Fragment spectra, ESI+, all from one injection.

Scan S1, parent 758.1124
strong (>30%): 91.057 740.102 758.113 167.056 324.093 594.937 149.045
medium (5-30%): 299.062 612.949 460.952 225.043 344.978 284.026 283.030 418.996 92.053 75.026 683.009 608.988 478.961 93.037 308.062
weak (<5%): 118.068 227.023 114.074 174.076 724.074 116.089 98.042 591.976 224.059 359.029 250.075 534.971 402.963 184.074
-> Formula candidates: C28H34NNaO18PS+ 0.25. Precursor loses H2O to 740.102. Observed at 628 s.

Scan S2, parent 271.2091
strong (>30%): 271.209 [C16H31OS+ precursor]
medium (5-30%): 95.086 [C7H11+] 109.101 [C8H13+] 81.070 [C6H9+] 97.101 [C7H13+] 83.086 [C6H11+] 123.117 [C9H15+] 77.006 [C2H5OS+] 111.117 [C8H15+]
weak (<5%): 137.132 [C10H17+] 133.068 [C6H13OS+] 151.148 [C11H19+] 221.227 [C16H29+] 147.084 [C7H15OS+] 91.021 [C3H7OS+] 125.132 [C9H17+] 119.053 [C5H11OS+] 105.037 [C4H9OS+] 165.164 [C12H21+] 253.158 211.148 85.101 [C6H13+] 107.086 [C8H11+] 93.070 [C7H9+] 87.026 [C4H7S+] 239.143 121.101 [C9H13+] 135.117 [C10H15+] 115.057 [C6H11S+] 161.099 [C8H17OS+] 169.102 149.132 [C11H17+] 129.073 [C7H13S+] 197.133 183.117 213.127
-> C16H31OS+; most likely C16H30OS as [M+H]+. No structure assigned. (p = 0.88). Observed at 629 s.

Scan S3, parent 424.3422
strong (>30%): 383.204 392.316 [C24H42NO3+] 374.306 [C24H40NO2+] 200.165 [C11H22NO2+] 182.154 [C11H20NO+]
medium (5-30%): 109.101 [C8H13+] 169.122 [C10H17O2+] 107.086 [C8H11+] 123.117 [C9H15+] 356.295 [C24H38NO+] 357.279 [C24H37O2+] 95.086 [C7H11+] 81.069 [C6H9+] 93.070 [C7H9+] 133.101 [C10H13+] 163.076 [C10H11O2+] 151.112 [C10H15O+] 121.101 [C9H13+] 119.086 [C9H11+] 89.059 135.117 [C10H15+] 145.101 [C11H13+] 214.180 [C12H24NO2+] 339.269 [C24H35O+] 105.070 [C8H9+] 147.117 [C11H15+] 159.117 [C12H15+]
weak (<5%): 406.353 131.086 [C10H11+] 85.064 [C5H9O+] 327.142 149.096 [C10H13O+] 267.120 196.169 [C12H22NO+] 154.122 [C9H16NO+] 79.054 [C6H7+]
-> Ion formula C25H46NO4+; adduct and structure open. (p = 0.91). Observed at 636 s.

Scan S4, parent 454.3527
strong (>30%): 154.123 [C9H16NO+] 89.060 172.133 [C9H18NO2+]
medium (5-30%): 85.101 [C6H13+] 133.086 109.101 [C8H13+] 243.232 [C15H31O2+] 177.112 308.222 [C18H30NO3+] 326.233 [C18H32NO4+] 195.123 [C8H19O5+] 87.081 [C5H11O+] 156.139 [C9H18NO+] 437.348
weak (<5%): 103.075 [C5H11O2+] 163.076 [C10H11O2+] 95.086 [C7H11+] 107.085 [C8H11+] 137.096 [C9H13O+] 83.086 141.164 93.070 81.070 140.107 167.086 121.101 229.216 119.085 185.190 99.117 310.237 85.065 111.080 436.397 95.049 248.165
-> Best ion formula, uncertain: C26H48NO5+. (p = 0.80). Observed at 640 s.

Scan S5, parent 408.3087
strong (>30%): 408.309 [C22H43NNaO4+ precursor] 376.282 [C21H39NNaO3+]
weak (<5%): 194.115 [C9H17NNaO2+] 241.216 107.086 195.123 154.123 95.086 89.060 363.310 149.096 109.101 81.070 176.105 167.107 203.083 93.070 163.076 121.101 133.086 147.044 131.086 123.117 179.106
-> Best ion formula, uncertain: C22H43NNaO4+. This ion alone may not settle the call. (p = 0.81). Observed at 641 s.

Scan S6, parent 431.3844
strong (>30%): 172.133 [C9H18NO2+] 154.123 [C9H16NO+] 103.075 [C5H11O2+]
medium (5-30%): 354.300 [C21H40NO3+] 109.101 [C8H13+] 336.290 [C21H38NO2+]
weak (<5%): 95.086 200.201 200.164 137.096 119.086 173.117 175.148 93.070 149.060 107.085 228.196 155.107 81.070 203.143 217.029 85.065 95.049 133.101
-> Best ion formula, uncertain: C24H51N2O4+. This ion alone may not settle the call. (p = 0.72). Observed at 642 s.

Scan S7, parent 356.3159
strong (>30%): 311.241 212.201 [C13H26NO+] 228.196 [C13H26NO2+] 95.086 [C7H11+] 175.148 [C13H19+] 109.101 [C8H13+] 127.112 [C8H15O+] 81.070 [C6H9+] 193.159 [C13H21O+]
medium (5-30%): 97.101 [C7H13+] 83.086 [C6H11+] 177.164 [C13H21+] 147.117 [C11H15+] 200.164 [C11H22NO2+] 121.101 [C9H13+] 133.101 [C10H13+] 111.117 [C8H15+] 338.249 85.065 [C5H9O+] 195.175 [C13H23O+] 211.169 [C13H23O2+] 107.086 [C8H11+] 111.081 [C7H11O+] 119.086 [C9H11+] 93.070 [C7H9+] 135.117 [C10H15+] 123.117 [C9H15+] 97.065 [C6H9O+] 165.127 [C11H17O+] 321.279 [C21H37O2+] 151.149 [C11H19+] 183.138 [C11H19O2+] 99.080 [C6H11O+] 149.133 [C11H17+] 139.112 [C9H15O+] 214.180 [C12H24NO2+]
-> Ion formula C21H42NO3+; adduct and structure open. (p = 0.94). Observed at 665 s.

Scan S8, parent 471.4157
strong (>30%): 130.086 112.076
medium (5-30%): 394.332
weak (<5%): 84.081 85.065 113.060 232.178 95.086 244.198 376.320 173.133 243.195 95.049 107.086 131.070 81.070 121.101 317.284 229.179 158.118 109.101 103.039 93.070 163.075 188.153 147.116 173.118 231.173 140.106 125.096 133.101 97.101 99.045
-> Formula candidates: C27H55N2O4+ 0.62. Under C27H55N2O4+: fragments: 394.332 C24H44NO3+, 130.086 C6H12NO2+, 112.076 C6H10NO+, 84.081 C5H10N+. Observed at 674 s.

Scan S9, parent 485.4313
strong (>30%): 144.102 [C7H14NO2+] 126.091 [C7H12NO+]
medium (5-30%): 408.347 [C25H46NO3+] 81.070 [C6H9+] 98.097 [C6H12N+] 83.086 [C6H11+] 390.337 [C25H44NO2+] 127.075 [C7H11O2+] 172.133 [C9H18NO2+]
weak (<5%): 163.075 282.278 105.034 95.086 145.086 109.065 82.065 85.065 111.117 172.170 107.086 109.101 164.079 99.081 167.106 108.081 408.297 154.123 79.054 97.101 166.123 111.080 237.186
-> Best ion formula, uncertain: C28H57N2O4+. (p = 0.55). Observed at 679 s.

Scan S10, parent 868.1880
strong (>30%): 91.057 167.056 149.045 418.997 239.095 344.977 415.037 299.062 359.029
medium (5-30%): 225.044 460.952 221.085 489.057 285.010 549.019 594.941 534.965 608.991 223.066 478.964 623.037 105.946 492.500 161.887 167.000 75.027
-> Likely siloxane background ion. (p = 0.95). Observed at 681 s.

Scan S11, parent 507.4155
strong (>30%): 154.123 [C9H16NO+] 248.165 [C15H22NO2+]
medium (5-30%): 109.101 [C8H13+] 196.170 [C12H22NO+] 336.290 [C21H38NO2+] 420.995 430.330 [C27H44NO3+] 137.096 [C9H13O+]
weak (<5%): 213.197 276.195 167.055 200.201 133.101 95.086 119.086 91.058 150.128 107.086 93.070 81.070 105.070 111.117 168.139 402.983 155.107 85.065 475.424 404.964 123.117 149.046 123.081 105.034 182.799 421.996 297.790 151.112
-> Best ion formula, uncertain: C30H55N2O4+. (p = 0.78). Observed at 683 s.

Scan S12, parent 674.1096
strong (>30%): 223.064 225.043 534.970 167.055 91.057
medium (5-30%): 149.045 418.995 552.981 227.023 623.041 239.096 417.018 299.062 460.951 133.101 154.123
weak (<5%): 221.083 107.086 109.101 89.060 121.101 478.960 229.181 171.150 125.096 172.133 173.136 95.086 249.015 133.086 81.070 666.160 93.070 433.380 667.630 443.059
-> Small ions: 154.123 C9H16NO+, 133.101 C10H13+. Observed at 685 s.

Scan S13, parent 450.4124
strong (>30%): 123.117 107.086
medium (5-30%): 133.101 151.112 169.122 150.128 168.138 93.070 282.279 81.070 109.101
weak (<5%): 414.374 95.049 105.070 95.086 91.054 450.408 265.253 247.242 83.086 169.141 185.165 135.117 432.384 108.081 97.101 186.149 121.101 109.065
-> Small ions: 169.122 C10H17O2+, 168.138 C10H18NO+, 151.112 C10H15O+, 150.128 C10H16N+, 133.101 C10H13+, 123.117 C9H15+, 109.101 C8H13+, 107.086 C8H11+, 93.070 C7H9+, 81.070 C6H9+. Observed at 689 s.

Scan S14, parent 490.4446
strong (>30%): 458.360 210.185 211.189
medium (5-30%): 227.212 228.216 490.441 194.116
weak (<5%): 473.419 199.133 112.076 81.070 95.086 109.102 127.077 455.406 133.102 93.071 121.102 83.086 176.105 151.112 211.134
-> Best ion formula, uncertain: C31H57N2O2+. What was isolated is the M+1 isotope of that ion. Observed at 693 s.

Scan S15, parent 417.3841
strong (>30%): 153.139 [C9H17N2+] 134.096 [C9H12N+] 135.100
medium (5-30%): 152.107 [C9H14NO+] 153.112 117.070 [C9H9+]
weak (<5%): 107.085 [C8H11+] 417.383 [C27H49N2O+ precursor] 109.065 118.073 79.055 399.346 81.070 93.070 132.081 136.084 133.101 280.878 87.123
-> Best ion formula, uncertain: C27H49N2O+. (p = 0.56). Observed at 705 s.

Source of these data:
Source given for the study: environmental samples
Instrument: Q Exactive
Preparation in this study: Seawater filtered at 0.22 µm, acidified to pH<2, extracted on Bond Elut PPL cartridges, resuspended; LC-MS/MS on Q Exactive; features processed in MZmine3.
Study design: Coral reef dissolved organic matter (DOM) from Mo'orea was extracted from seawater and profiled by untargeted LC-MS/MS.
Setting: coral reef, Mo'orea
Method: Q Exactive LC-MS/MS, PPL extract
Material: seawater DOM (PPL extract)
Project: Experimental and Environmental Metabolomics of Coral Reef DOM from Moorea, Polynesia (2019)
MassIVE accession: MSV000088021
